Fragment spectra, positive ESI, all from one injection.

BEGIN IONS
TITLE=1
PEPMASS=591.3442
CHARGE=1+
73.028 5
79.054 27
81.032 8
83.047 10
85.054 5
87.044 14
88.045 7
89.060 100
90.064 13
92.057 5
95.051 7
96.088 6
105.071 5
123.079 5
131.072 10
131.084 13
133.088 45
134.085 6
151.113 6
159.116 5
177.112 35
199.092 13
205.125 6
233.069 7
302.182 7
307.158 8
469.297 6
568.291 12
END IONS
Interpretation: No annotation. Retention 11.5 min.

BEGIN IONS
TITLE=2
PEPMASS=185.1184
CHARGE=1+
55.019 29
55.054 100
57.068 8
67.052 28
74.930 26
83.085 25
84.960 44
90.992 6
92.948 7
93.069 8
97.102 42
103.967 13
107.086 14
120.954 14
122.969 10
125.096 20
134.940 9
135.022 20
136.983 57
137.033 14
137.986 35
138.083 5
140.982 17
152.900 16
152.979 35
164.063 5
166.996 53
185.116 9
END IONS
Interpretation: C10H17O3+; most likely C10H16O3 as [M+H]+. No structure assigned. Much of the strong signal is not assigned to this ion. Retention 10.6 min.

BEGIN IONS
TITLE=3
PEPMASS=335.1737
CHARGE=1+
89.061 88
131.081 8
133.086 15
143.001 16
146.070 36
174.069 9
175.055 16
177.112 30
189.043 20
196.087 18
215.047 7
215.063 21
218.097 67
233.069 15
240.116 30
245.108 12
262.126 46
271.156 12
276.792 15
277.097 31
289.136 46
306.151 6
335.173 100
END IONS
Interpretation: Neutral losses: CH2O2 + H2O to 271.156. Retention 11.0 min.

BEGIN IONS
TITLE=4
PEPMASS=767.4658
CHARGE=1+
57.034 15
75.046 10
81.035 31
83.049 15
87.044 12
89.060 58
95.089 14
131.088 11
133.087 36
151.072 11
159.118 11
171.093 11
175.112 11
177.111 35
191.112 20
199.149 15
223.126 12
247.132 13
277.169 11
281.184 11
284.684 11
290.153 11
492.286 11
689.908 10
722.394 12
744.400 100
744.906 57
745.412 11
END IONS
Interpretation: Tentative composition C34H71O18+. Retention 12.1 min.

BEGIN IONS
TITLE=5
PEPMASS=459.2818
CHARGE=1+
77.039 8 C6H5+
83.050 7 C5H7O+
87.042 18
89.060 100 C4H9O2+
89.086 4
113.055 5
124.998 9
133.087 37 C6H13O3+
177.112 15 C8H17O4+
217.042 5
437.865 9
452.362 7
END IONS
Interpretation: [M+H]+ of C20H42O11; probably decaethylene glycol, OCCOCCOCCOCCOCCOCCOCCOCCOCCOCCO or a near isomer. Class: Organooxygen compounds. Estimated probability 0.85. Retention 11.7 min.
Possible structures for C20H42O11 [M+H]+ (probability): decaethylene glycol, OCCOCCOCCOCCOCCOCCOCCOCCOCCOCCO (44%); not listed (56%)

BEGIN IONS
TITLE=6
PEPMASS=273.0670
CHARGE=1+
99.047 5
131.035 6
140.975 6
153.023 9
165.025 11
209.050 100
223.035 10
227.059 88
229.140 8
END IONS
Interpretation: Neutral losses: CH2O2 to 227.059, CH2O2 + H2O to 209.050. Formula candidates: C9H13N4O4S+ 0.63. If right, neutral C9H12N4O4S, [M+H]+. If C9H13N4O4S+: fragments: 227.059 C8H11N4O2S+, 209.050 C8H9N4OS+, 140.975 C4HN2O2S+. Retention 10.6 min.

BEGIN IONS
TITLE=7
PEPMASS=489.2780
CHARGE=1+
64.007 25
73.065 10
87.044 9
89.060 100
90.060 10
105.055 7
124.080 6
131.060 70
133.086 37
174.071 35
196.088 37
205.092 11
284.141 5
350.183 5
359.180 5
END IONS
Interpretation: No confident match or formula. Retention 12.1 min.

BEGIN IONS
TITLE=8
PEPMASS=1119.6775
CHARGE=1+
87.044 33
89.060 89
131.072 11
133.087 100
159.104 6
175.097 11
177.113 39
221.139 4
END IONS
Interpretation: No annotation. Retention 11.4 min.

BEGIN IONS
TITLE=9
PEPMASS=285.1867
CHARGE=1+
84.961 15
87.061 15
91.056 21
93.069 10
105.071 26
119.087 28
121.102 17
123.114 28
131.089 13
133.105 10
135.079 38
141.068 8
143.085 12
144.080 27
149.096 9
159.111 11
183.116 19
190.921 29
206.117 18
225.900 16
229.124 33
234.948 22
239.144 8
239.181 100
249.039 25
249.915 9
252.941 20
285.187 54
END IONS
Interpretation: Composition C19H25O2+; not identified further. Retention 10.8 min.

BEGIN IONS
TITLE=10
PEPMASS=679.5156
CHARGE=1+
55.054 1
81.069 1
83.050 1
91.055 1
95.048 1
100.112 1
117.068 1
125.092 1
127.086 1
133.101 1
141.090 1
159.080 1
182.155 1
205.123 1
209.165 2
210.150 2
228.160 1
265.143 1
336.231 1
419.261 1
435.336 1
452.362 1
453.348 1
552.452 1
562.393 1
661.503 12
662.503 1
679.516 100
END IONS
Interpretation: Neutral losses: H2O to 661.503. Formula candidates: C35H71N2O10+ 0.66. If right, neutral C35H70N2O10, [M+H]+. If C35H71N2O10+: fragments: 661.503 C35H69N2O9+, 562.393 C29H56NO9+, 452.362 C23H50NO7+, 435.336 C23H47O7+, 336.231 C23H30NO+, 265.143 C15H21O4+, 228.160 C12H22NO3+, 210.150 C12H20NO2+, 209.165 C12H21N2O+, 205.123 C13H17O2+, 182.155 C11H20NO+, 159.080 C11H11O+, 141.090 C8H13O2+, 133.101 C10H13+, 127.086 C6H11N2O+, 100.112 C6H14N+, 95.048 C6H7O+, 91.055 C7H7+, 83.050 C5H7O+, 81.069 C6H9+, 55.054 C4H7+. Retention 11.1 min.

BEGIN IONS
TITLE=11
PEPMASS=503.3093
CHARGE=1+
87.043 10
89.061 100 C4H9O2+
89.125 6
111.042 33
111.062 5
117.089 11
131.070 11 C6H11O3+
133.087 76 C6H13O3+
177.110 15
214.115 11
224.082 22
352.174 15
398.322 18
487.241 24
487.587 18
487.915 19
END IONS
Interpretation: Likely undecaethylene glycol, OCCOCCOCCOCCOCCOCCOCCOCCOCCOCCOCCO (C22H46O12, [M+H]+). Class: Organooxygen compounds. Estimated probability 0.76. Retention 12.0 min.
Possible structures for C22H46O12 [M+H]+ (probability): undecaethylene glycol, OCCOCCOCCOCCOCCOCCOCCOCCOCCOCCOCCO (76%); not listed (24%)

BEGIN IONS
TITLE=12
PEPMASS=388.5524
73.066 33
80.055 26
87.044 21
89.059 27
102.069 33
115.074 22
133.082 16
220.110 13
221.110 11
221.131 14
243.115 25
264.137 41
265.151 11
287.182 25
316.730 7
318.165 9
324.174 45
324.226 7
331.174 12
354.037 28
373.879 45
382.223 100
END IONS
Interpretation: Not annotated. Retention 11.5 min.

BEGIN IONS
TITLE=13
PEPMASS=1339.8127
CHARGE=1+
87.045 33 C4H7O2+
89.060 100 C4H9O2+
131.070 11 C6H11O3+
133.087 96 C6H13O3+
175.098 12 C8H15O4+
177.114 34 C8H17O4+
219.122 7 C10H19O5+
221.139 11 C10H21O5+
265.167 7 C12H25O6+
END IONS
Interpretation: [M+H]+ of C60H122O31; a weak lead is OCCOCCOCCOCCOCCOCCOCCOCCOCCOCCOCCOCCOCCOCCOCCOCCOCCOCCOCCOCCOCCOCCOCCOCCOCCOCCOCCOCCOCCOCCO or something close to it. Estimated probability 0.51. Retention 11.9 min.

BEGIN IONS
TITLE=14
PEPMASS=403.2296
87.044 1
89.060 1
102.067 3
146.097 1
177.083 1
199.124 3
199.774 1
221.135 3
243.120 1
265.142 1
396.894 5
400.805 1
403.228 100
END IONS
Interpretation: Unassigned. Retention 11.6 min.

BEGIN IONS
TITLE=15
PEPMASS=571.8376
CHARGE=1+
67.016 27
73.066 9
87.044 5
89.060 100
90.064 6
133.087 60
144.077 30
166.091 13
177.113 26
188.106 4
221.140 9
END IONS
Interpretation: Unknown. Retention 11.4 min.

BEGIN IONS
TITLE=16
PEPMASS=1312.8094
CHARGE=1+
87.045 30 C4H7O2+
89.060 94 C4H9O2+
113.061 5 C6H9O2+
131.071 9 C6H11O3+
133.087 100 C6H13O3+
175.098 10 C8H15O4+
177.114 37 C8H17O4+
219.124 6 C10H19O5+
221.140 12 C10H21O5+
265.166 13 C12H25O6+
309.194 4
1295.777 8 C58H119O30+ (loss of NH3)
1312.809 41 precursor
END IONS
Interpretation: Tentatively OCCOCCOCCOCCOCCOCCOCCOCCOCCOCCOCCOCCOCCOCCOCCOCCOCCOCCOCCOCCOCCOCCOCCOCCOCCOCCOCCOCCOCCO (C58H118O30, [M+NH4]+). Estimated probability 0.52. Retention 11.8 min.
Possible structures for C58H118O30 [M+NH4]+ (probability): OCCOCCOCCOCCOCCOCCOCCOCCOCCOCCOCCOCCOCCOCCOCCOCCOCCOCCOCCOCCOCCOCCOCCOCCOCCOCCOCCOCCOCCO (52%); not listed (48%)

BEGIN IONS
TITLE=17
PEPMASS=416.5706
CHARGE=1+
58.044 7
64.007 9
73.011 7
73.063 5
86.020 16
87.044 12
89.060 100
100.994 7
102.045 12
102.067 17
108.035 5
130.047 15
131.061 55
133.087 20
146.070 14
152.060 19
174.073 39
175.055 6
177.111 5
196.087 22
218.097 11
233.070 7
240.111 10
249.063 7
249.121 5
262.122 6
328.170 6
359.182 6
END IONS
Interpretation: No annotation. Retention 11.7 min.

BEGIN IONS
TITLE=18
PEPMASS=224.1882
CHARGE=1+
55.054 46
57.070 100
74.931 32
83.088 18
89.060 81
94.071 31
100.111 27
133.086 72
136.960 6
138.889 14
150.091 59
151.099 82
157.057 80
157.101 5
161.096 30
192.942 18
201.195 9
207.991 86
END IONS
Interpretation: Composition C10H26NO4+; not identified further. A better scan would help confirm this. Much of the strong signal is not assigned to this ion. Retention 10.5 min.

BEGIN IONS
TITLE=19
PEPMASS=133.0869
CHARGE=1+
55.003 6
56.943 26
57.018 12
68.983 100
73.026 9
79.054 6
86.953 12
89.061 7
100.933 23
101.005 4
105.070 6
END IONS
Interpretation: Tentative composition C6H13O3+. The call may need more than this one scan. Much of the strong signal is not assigned to this ion. Retention 11.4 min.

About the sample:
Organism: Mus musculus
Instrument: 6545 Q-TOF LC/MS
Health: ARDS (acute respiratory distress syndrome)
Latitude and longitude as deposited: 40.00 N, 83.02 W
Treatment: IL-10 engineered extracellular vesicles
Material: bronchoalveolar lavage fluid
Extract: chloroform-methanol-water (1:3:1)
Study: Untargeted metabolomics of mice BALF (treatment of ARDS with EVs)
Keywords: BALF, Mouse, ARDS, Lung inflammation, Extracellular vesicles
